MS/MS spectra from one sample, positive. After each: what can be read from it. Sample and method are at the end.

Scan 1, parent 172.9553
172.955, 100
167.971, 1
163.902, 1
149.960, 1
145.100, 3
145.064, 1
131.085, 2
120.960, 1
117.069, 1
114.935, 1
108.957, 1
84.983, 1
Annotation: Tentative composition C7H3Cl2O+. Another ion of the same compound would help confirm this. tR 15.3 min.

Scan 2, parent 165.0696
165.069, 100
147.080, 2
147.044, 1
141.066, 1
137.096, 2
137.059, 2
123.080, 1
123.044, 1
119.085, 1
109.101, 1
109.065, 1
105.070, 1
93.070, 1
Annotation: Not annotated. tR 15.9 min.

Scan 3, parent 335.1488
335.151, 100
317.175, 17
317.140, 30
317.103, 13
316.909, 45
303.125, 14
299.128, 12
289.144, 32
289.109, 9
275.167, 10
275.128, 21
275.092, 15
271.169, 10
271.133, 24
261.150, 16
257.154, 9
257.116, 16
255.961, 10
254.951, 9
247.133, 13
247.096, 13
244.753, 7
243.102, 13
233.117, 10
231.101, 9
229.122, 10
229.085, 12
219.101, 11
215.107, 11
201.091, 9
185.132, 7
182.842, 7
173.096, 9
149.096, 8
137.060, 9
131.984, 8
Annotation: Losses from the precursor: 2 H2O to 299.128, C2H4O2 to 275.128, CH2O2 + H2O to 271.133, C6H10O5 to 173.096. tR 15.9 min.

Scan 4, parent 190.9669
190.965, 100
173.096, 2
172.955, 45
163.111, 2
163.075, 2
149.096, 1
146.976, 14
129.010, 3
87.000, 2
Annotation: Losses from the precursor: H2O to 172.955, CO2 to 146.976. tR 15.2 min.

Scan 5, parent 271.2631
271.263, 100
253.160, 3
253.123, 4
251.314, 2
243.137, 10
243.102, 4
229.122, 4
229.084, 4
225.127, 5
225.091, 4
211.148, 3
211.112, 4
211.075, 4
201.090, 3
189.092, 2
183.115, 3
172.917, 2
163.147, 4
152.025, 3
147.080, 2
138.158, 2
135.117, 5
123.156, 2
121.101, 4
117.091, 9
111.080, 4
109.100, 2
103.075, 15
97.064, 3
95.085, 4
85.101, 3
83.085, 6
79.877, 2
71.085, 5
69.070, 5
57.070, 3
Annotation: Ion formula C17H35O2+; adduct and structure open. This scan alone may not settle the call. tR 15.9 min.

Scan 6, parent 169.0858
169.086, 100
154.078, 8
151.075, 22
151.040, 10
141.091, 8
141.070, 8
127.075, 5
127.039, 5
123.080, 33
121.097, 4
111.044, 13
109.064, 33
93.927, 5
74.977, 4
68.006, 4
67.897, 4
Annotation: Likely formula C9H12O3 ([M+H]+, ion C9H13O3+). Confidence 0.81. tR 15.1 min.
Ranked candidates for C9H12O3 [M+H]+: 3-methyl-2-(3-oxobutyl)-2H-furan-5-one, CC(=O)CCC1OC(=O)C=C1C 11% | 3,5-dimethyl-5-(2-oxopropyl)furan-2-one, CC(=O)CC1(C)C=C(C)C(=O)O1 4% | 8-oxaspiro[4.5]decane-7,9-dione, O=C1CC2(CCCC2)CC(=O)O1 3% | not listed 82%
Assigned peaks: 109.064 C7H9O+ (loss of C2H4O2) | 111.044 C6H7O2+ (loss of C3H6O) | 123.080 C8H11O+ (loss of CH2O2) | 127.039 C6H7O3+ (loss of C3H6) | 127.075 C7H11O2+ (loss of C2H2O) | 141.091 C8H13O2+ (loss of CO) | 151.075 C9H11O2+ (loss of H2O) | 169.086 precursor

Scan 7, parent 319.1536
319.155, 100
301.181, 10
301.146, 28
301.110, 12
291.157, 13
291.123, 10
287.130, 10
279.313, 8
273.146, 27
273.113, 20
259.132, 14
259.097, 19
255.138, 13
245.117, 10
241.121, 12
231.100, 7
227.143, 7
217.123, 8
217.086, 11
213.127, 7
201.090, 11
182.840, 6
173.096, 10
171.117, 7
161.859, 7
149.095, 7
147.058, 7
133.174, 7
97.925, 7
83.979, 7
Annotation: Losses from the precursor: C2H4O2 to 259.132, CH2O2 + H2O to 255.138, C6H10O4 to 173.096. By mass alone: 149.095 C10H13O+. tR 15.4 min.

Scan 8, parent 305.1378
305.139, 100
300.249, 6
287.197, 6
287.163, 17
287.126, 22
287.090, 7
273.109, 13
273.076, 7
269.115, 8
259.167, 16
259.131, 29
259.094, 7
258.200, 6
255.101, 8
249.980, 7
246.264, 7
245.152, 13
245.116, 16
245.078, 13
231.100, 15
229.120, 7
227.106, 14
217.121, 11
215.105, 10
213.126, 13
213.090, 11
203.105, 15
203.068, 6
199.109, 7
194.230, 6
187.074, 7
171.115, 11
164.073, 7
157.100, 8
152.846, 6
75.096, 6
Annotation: [M+H]+ of C17H20O5; best candidate, uncertain: Oidiolactone B, COC1OC(=O)C=C2C1=CC1OC(=O)C3(C)CCCC2(C)C13. tR 15.7 min.

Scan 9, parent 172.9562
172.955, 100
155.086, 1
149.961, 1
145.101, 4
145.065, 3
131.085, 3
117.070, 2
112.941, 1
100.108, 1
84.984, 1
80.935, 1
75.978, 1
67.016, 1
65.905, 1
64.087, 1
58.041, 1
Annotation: Not annotated. tR 15.8 min.

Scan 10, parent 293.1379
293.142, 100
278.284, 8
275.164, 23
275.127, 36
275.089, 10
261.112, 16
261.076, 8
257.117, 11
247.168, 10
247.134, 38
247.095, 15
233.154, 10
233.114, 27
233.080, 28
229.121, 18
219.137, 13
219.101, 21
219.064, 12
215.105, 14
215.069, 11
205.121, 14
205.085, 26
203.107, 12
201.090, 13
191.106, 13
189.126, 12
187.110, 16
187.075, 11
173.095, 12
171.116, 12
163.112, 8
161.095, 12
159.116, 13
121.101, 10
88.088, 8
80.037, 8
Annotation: Losses from the precursor: H2O to 275.127, CH4O to 261.112, C2H6O to 247.095, CH2O2 + H2O to 229.121. tR 15.9 min.

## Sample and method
MS platform: Q Exactive
Study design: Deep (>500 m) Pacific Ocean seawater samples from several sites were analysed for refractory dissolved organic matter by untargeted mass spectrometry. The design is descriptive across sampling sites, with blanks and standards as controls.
Run type: standard
Data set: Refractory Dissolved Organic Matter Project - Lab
Tags: dissolved organic matter
